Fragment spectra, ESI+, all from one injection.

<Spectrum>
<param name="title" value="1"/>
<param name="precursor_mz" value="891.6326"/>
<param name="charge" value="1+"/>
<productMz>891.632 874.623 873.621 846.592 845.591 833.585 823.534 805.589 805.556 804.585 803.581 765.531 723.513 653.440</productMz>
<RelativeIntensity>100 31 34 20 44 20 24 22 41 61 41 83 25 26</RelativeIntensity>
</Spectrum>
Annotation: Mass differences fit H2O to 873.621, C2H6O to 845.591. Formula: undetermined. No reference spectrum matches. Retention 17.0 min.

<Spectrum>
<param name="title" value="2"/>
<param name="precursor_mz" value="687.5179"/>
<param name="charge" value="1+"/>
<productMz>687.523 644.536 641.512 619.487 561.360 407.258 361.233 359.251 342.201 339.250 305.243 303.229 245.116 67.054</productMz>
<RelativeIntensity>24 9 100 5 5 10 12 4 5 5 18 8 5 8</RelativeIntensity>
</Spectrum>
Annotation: Mass differences fit CH2O2 to 641.512. Small ions: 67.054 C5H7+. Formula: undetermined. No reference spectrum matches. Retention 17.0 min.

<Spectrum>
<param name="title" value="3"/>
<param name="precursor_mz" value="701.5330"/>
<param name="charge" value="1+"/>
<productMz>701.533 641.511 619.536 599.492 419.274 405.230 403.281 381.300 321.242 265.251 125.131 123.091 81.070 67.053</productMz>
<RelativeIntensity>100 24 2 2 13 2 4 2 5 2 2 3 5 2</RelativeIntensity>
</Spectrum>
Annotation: Mass differences fit C2H4O2 to 641.511. Small ions: 123.091 C7H11N2+, 81.070 C6H9+. Formula: undetermined. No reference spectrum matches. Retention 17.1 min.

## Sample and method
Organism or sample type: Austrobuxus carunculatus
Preparation in this study: Fruit extracted with ethyl acetate; Agilent 6540 Q-TOF LC-MS/MS, DDA, positive ionisation.
Material: fruit
Extract: ethyl acetate
Method: Agilent 6540 Q-TOF, DDA, positive mode
Data set: Austrobuxus carunculatus submission
Tags: Plant, Austrobuxus, Natural Product, Picrodendraceae
